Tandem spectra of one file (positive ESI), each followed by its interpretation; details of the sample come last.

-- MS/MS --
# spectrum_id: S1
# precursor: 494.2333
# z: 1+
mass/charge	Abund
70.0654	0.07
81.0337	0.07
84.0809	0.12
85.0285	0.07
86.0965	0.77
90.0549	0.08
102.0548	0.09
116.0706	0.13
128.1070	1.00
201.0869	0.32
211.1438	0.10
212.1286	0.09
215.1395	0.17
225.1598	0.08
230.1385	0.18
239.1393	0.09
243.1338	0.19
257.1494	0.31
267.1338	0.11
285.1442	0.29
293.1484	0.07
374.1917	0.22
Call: Low-mass fragments fit 128.1070 C7H14NO+, 116.0706 C5H10NO2+, 102.0548 C4H8NO2+, 90.0549 C3H8NO2+, 86.0965 C5H12N+, 85.0285 C4H5O2+, 84.0809 C5H10N+, 81.0337 C5H5O+, 70.0654 C4H8N+. Tentative formulas, best first: C20H36N3O11+ (score 0.15, explains 97%). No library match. Retention time: 1.8 min.

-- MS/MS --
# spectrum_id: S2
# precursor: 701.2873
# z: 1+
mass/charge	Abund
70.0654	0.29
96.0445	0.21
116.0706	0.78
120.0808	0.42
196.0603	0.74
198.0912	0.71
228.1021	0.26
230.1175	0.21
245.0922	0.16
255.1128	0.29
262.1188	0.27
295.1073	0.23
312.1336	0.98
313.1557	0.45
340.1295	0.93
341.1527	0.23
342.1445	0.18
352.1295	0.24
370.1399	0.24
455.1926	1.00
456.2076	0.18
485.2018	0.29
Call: Low-mass fragments fit 120.0808 C8H10N+, 116.0706 C5H10NO2+, 96.0445 C5H6NO+, 70.0654 C4H8N+. Formula: undetermined. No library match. Retention time: 1.8 min.

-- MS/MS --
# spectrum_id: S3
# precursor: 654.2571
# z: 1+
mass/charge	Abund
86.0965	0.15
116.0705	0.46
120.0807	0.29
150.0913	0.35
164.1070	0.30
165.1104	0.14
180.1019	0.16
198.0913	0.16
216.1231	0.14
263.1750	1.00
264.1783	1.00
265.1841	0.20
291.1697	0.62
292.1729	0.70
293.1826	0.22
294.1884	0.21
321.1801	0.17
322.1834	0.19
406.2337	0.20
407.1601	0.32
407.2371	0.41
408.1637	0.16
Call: Low-mass fragments fit 164.1070 C10H14NO+, 150.0913 C9H12NO+, 120.0807 C8H10N+, 116.0705 C5H10NO2+, 86.0965 C5H12N+. Formula: undetermined. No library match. Retention time: 1.8 min.

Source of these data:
Organism: Homo sapiens
Acquired on: Q Exactive
Study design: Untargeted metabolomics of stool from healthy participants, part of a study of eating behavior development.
This injection: method: C18 RP-UHPLC, Q Exactive, positive mode; extract: ethanol-water (9:1); material: stool; clinical group: healthy
Dataset: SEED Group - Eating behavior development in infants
